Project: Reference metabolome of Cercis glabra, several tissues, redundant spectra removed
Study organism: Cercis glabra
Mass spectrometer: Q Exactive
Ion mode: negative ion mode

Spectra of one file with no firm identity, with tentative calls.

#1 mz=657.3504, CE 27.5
59.0138|0.04(C2H3O2-)  71.0138|0.03  83.0504|0.04(C5H7O-)
89.0245|0.03  101.0241|0.03  125.0244|0.02
161.0457|0.02  163.1136|0.04  165.1285|0.04
183.1392|0.08(C11H19O2-)  209.1187|0.81(C12H17O3-)  211.1344|1.00(C12H19O3-)
227.1295|0.09(C12H19O4-)  235.0827|0.02  253.0932|0.08(C9H17O8-)
447.2259|0.03
What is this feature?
C33H53O13-; most likely C33H54O13 as [M-H]-. No structure assigned. Estimated probability 0.73.

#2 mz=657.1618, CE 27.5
65.0034|0.18(C4HO-)  83.0140|0.09(C4H3O2-)  107.0141|0.30
123.0455|0.09(C7H7O2-)  124.0163|0.03  125.0245|0.29(C6H5O3-)
133.0301|0.03  149.0246|0.04  150.0324|0.21(C8H6O3-•)
151.0039|1.00  151.0401|0.25(C8H7O3-)  152.0118|0.21(C7H4O4-•)
153.0197|0.03  175.0402|0.06(C10H7O3-)  177.0199|0.05(C9H5O4-)
178.9987|0.19  199.0402|0.04  217.0509|0.04
285.0408|0.55(C15H9O6-)  297.0979|0.03  303.0515|0.24(C15H11O7-)
449.1097|0.42(C21H21O11-)
Which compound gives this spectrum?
Ion formula probably C35H29O13-. Estimated probability 0.75.

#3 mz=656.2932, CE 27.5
71.0138|0.05(C3H3O2-)  88.0404|0.82(C3H6NO2-)  91.0554|0.03
114.0194|0.04(C4H4NO3-)  115.0038|0.17(C4H3O4-)  132.0302|1.00(C4H6NO4-)
135.0453|0.04(C8H7O2-)  250.0724|0.63(C12H12NO5-)
Annotation?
Ion formula probably C32H42N5O10-. Estimated probability 0.63.
Ranked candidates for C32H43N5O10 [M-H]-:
  CCCCCC(C(=O)NCNC(=O)c1cccc(-c2ccc(CC(=O)NC(CC(=O)O)C(=O)O)c(OCC)c2)n1)C(CC)N(O)C=O: 46%
  something else: 54%
